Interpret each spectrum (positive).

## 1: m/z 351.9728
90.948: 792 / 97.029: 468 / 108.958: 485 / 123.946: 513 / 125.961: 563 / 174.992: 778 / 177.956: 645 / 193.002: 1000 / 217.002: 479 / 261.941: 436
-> Likely inorganic or metal-containing ion. (p = 0.80). It comes off at 2.5 min.

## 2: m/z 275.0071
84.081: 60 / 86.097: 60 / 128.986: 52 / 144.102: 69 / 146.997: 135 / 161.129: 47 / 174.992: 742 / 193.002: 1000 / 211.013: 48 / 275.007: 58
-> Likely metal adduct ion. (p = 0.89). It comes off at 2.5 min.

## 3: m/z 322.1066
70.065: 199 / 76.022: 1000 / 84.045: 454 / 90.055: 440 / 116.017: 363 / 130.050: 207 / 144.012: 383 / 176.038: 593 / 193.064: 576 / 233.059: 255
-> Tentatively COC(=O)CNC(=O)C(CS)NC(=O)CCC(N)C(=O)O or a related isomer (C11H19N3O6S, [M+H]+). Class: Carboxylic acids and derivatives. (p = 0.62). It comes off at 2.6 min.
Ranked candidates for C11H19N3O6S [M+H]+: COC(=O)CNC(=O)C(CS)NC(=O)CCC(N)C(=O)O, p=0.62 | not listed, p=0.38
Peaks: 70.065 = C4H8N+ | 76.022 = C2H6NS+ | 84.045 = C4H6NO+ | 90.055 = C3H8NO2+ | 116.017 = C4H6NOS+ | 130.050 = C5H8NO3+ | 144.012 = C5H6NO2S+ | 176.038 = C6H10NO3S+ | 193.064 = C6H13N2O3S+ | 233.059 = C8H13N2O4S+

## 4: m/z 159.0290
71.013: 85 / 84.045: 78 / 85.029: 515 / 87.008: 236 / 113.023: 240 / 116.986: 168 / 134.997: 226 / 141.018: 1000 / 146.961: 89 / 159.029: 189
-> C6H7O5+; most likely C6H6O5 as [M+H]+. No structure assigned. (p = 0.85). It comes off at 2.5 min.
Ranked candidates for C6H6O5 [M+H]+: O=c1cc(O)oc(CO)c1O (in silico), p=0.12 | 2-(hydroxymethyl)oxane-3,4,5-trione, O=C1COC(CO)C(=O)C1=O, p=0.07 | not listed, p=0.81
Peaks: 71.013 = C3H3O2+ | 85.029 = C4H5O2+ | 87.008 = C3H3O3+ | 113.023 = C5H5O3+ | 141.018 = C6H5O4+ | 159.029 = C6H7O5+ precursor

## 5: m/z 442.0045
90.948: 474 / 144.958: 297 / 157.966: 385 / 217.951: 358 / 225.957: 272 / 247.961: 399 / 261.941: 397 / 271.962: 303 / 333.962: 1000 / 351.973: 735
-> Likely inorganic or metal-containing ion. (p = 0.80). It comes off at 2.6 min.

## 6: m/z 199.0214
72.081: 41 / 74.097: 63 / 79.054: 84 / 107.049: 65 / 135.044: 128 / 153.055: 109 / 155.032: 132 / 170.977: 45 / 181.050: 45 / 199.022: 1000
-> C6H8NaO6+; most likely C6H8O6 as [M+Na]+. No structure assigned. It comes off at 2.5 min.

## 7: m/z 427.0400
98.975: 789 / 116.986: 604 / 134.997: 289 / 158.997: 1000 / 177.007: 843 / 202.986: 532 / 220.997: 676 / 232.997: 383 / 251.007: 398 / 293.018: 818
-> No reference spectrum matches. Ranked ion formulas (unconfirmed): C11H15N4O12S+ (score 0.16, explains 100%). Mass differences fit C6H8O6 to 251.007. It comes off at 2.5 min.

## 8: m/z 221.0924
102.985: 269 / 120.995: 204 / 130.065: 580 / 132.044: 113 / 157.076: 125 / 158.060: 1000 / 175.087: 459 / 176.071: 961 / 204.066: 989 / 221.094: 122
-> [M+H]+ of C11H12N2O3; best candidate, uncertain: Oxindolylalanine, NC(CC1C(=O)Nc2ccccc21)C(=O)O. (p = 0.58). It comes off at 2.6 min.
Ranked candidates for C11H12N2O3 [M+H]+: Oxindolylalanine, NC(CC1C(=O)Nc2ccccc21)C(=O)O, p=0.58 | 2-amino-3-(5-hydroxy-1H-indol-4-yl)propanoic acid, NC(Cc1c(O)ccc2[nH]ccc12)C(=O)O, p=0.04 | 3-(4-oxo-2,3-dihydro-1H-quinazolin-2-yl)propanoic acid, O=C(O)CCC1NC(=O)c2ccccc2N1, p=0.03 | not listed, p=0.35
Peaks: 130.065 = C9H8N+ | 132.044 = C8H6NO+ | 157.076 = C10H9N2+ | 158.060 = C10H8NO+ | 175.087 = C10H11N2O+ | 176.071 = C10H10NO2+ | 204.066 = C11H10NO3+ | 221.094 = C11H13N2O3+ precursor

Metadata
Sample origin: Solanum lycopersicum
Mass spectrometer: Q Exactive
Preparation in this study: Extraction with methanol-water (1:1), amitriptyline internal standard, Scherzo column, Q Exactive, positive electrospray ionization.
This injection: extract: methanol-water (1:1); method: Scherzo column, positive ESI, Q Exactive; material: Placenta
Dataset: Tomato Endophyte Positive Mode
Accession: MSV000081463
